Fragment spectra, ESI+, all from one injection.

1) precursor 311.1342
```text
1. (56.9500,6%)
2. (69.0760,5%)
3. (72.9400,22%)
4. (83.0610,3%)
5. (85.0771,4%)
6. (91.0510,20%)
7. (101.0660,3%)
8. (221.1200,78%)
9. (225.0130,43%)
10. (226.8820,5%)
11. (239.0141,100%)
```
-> Likely siloxane background ion. A better scan would help confirm this. Elutes at 59.4 min.

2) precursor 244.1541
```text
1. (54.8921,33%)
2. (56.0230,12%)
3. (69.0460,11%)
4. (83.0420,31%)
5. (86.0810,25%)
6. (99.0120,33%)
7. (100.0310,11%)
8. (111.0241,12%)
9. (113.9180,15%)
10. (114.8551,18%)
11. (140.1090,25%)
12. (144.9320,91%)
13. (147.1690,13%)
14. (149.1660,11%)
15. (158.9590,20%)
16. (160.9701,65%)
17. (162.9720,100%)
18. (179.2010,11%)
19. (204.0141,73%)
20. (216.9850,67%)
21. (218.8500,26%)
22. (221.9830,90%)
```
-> Best ion formula, uncertain: C12H22NO4+. A better scan would help confirm this. Much of the strong signal is not assigned to this ion. Elutes at 59.4 min.

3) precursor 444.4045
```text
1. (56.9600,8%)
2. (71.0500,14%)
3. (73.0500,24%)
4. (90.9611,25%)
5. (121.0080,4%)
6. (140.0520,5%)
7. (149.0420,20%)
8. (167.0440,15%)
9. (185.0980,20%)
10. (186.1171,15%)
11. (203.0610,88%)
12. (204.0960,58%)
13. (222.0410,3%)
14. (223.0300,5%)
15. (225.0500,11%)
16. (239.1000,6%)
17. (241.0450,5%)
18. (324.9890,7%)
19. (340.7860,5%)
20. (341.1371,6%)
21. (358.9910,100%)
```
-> Composition C26H54NO4+; not identified further. A better scan would help confirm this. Much of the strong signal is not assigned to this ion. Elutes at 59.4 min.

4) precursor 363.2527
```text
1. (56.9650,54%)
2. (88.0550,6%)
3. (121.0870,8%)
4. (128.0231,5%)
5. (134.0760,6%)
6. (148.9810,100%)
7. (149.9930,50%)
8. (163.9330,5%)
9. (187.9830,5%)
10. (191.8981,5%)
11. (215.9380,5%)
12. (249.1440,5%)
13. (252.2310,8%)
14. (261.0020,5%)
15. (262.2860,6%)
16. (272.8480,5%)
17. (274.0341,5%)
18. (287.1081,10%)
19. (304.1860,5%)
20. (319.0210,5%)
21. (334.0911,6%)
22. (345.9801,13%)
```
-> Composition C22H35O4+; not identified further. A better scan would help confirm this. Much of the strong signal is not assigned to this ion. Elutes at 59.4 min.

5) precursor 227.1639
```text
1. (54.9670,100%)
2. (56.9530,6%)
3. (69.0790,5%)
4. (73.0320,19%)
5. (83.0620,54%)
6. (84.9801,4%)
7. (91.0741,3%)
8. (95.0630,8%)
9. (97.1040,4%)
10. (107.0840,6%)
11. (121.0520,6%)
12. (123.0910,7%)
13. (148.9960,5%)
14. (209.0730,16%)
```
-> Composition C13H23O3+; not identified further. A better scan would help confirm this. Much of the strong signal is not assigned to this ion. Elutes at 59.5 min.

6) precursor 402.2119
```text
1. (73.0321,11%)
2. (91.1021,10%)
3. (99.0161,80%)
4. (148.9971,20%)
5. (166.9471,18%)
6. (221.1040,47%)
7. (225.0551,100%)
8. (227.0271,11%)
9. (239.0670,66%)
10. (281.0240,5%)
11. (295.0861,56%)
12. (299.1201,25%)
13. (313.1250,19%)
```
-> Likely siloxane background ion. A better scan would help confirm this. Elutes at 59.5 min.

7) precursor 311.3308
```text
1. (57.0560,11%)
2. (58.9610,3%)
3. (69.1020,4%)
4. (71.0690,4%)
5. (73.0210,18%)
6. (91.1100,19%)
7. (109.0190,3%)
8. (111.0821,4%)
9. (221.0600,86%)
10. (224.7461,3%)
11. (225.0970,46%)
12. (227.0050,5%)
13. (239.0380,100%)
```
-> Likely siloxane background ion. A better scan would help confirm this. Elutes at 59.5 min.

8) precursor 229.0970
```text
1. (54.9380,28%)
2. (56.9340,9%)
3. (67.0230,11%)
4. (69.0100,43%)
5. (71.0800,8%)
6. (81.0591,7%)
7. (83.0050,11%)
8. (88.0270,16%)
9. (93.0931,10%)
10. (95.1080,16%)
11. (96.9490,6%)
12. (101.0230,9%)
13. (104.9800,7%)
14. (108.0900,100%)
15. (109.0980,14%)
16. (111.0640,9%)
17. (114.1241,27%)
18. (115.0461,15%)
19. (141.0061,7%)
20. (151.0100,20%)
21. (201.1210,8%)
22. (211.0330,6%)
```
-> Best ion formula, uncertain: C13H13N2O2+. A better scan would help confirm this. Elutes at 59.6 min.

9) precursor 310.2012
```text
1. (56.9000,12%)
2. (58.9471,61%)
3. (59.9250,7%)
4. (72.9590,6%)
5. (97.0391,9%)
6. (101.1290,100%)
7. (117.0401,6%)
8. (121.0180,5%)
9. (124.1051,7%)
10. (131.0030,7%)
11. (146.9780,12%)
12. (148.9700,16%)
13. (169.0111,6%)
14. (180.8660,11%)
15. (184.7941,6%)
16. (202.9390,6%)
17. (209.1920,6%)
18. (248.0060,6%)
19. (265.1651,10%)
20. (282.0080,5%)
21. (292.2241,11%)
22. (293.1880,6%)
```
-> Best ion formula, uncertain: C17H28NO4+. Much of the strong signal is not assigned to this ion. Elutes at 59.7 min.

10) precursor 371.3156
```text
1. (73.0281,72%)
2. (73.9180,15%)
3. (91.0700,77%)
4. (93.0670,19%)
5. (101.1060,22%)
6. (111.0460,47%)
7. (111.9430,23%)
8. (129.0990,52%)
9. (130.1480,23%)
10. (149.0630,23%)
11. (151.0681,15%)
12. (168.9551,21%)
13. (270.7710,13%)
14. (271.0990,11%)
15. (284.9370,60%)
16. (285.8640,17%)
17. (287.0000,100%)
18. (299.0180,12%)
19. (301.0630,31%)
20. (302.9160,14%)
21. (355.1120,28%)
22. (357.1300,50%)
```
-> Best ion formula, uncertain: C22H43O4+. Much of the strong signal is not assigned to this ion. Elutes at 59.8 min.

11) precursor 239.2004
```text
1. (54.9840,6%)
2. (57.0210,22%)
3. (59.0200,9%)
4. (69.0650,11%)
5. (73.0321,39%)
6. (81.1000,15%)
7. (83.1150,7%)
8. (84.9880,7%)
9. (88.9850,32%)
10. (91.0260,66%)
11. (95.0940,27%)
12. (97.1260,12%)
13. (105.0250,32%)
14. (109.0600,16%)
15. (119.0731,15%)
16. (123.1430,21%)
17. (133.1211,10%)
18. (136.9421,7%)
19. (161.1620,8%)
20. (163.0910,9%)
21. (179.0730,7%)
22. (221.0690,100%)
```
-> Best ion formula, uncertain: C15H27O2+. Much of the strong signal is not assigned to this ion. Elutes at 59.8 min.

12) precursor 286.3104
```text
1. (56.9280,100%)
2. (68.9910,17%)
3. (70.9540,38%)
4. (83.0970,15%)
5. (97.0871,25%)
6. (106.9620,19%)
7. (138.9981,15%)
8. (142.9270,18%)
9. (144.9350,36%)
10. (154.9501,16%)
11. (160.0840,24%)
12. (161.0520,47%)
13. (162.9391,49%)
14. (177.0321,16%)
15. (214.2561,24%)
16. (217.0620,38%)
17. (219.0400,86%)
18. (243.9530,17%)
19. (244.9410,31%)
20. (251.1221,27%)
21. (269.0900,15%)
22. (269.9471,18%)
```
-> Best ion formula, uncertain: C18H40NO+. Much of the strong signal is not assigned to this ion. Elutes at 59.8 min.

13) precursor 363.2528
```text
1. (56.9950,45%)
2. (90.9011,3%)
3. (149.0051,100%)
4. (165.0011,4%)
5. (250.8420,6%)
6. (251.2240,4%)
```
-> Best ion formula, uncertain: C22H35O4+. Much of the strong signal is not assigned to this ion. Elutes at 59.8 min.

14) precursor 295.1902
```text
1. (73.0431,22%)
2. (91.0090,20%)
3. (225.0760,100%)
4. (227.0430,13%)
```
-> Likely siloxane background ion. A better scan would help confirm this. Elutes at 59.8 min.

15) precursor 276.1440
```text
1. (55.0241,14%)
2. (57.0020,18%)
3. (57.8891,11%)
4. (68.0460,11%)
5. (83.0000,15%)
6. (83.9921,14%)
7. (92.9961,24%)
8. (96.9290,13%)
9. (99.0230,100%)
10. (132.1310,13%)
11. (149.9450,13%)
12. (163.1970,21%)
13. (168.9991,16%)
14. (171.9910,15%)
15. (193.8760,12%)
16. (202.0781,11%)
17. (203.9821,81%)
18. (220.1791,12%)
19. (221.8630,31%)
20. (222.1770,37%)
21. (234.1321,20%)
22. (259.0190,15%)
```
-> Precursor loses C2H2O to 234.1321. Formula: undetermined. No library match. Elutes at 59.9 min.

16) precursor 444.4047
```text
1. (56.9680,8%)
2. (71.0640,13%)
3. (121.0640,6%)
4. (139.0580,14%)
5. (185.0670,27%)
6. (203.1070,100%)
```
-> Best ion formula, uncertain: C26H54NO4+. Elutes at 59.9 min.

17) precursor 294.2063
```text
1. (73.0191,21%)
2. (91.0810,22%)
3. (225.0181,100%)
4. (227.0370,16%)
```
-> Best ion formula, uncertain: C17H28NO3+. Much of the strong signal is not assigned to this ion. Elutes at 59.9 min.

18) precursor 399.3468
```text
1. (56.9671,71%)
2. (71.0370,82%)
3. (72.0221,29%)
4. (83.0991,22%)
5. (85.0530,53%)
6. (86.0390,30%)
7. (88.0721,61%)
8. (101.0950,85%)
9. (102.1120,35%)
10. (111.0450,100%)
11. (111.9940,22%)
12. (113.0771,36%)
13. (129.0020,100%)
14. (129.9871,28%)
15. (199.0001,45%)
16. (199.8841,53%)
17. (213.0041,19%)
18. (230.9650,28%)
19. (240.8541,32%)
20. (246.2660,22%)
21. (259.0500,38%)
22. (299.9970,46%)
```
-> Best ion formula, uncertain: C24H47O4+. Much of the strong signal is not assigned to this ion. Elutes at 59.9 min.

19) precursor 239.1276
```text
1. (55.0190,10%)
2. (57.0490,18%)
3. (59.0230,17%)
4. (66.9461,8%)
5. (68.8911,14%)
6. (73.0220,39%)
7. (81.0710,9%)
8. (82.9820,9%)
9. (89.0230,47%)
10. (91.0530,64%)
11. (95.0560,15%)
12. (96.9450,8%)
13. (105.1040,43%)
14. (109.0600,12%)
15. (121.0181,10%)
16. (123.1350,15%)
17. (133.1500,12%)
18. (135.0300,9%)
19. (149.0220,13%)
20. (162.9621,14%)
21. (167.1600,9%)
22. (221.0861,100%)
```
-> Formula: undetermined. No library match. Elutes at 59.9 min.

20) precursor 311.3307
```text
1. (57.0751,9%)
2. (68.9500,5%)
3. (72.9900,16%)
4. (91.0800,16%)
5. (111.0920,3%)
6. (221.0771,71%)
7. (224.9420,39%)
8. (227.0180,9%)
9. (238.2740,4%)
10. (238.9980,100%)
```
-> Likely siloxane background ion. A better scan would help confirm this. Elutes at 59.9 min.

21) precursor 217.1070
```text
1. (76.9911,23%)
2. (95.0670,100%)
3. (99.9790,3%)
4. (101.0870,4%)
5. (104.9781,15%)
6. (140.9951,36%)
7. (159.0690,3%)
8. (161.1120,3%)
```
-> Best ion formula, uncertain: C10H17O5+. Another ion of the same compound would help confirm this. Much of the strong signal is not assigned to this ion. Elutes at 59.9 min.

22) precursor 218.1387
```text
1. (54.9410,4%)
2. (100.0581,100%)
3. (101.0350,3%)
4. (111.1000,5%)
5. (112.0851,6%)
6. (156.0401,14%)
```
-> Best ion formula, uncertain: C10H20NO4+. Much of the strong signal is not assigned to this ion. Elutes at 59.9 min.

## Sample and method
Sample origin: Homo sapiens
Mass spectrometer: Orbitrap Eclipse
Method: MS/MS in quadrupole linear ion trap
Material: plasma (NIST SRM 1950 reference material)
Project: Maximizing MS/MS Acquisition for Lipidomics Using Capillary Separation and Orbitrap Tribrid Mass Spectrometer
Tags: lipidomics, nanoLC, tribrid instrument
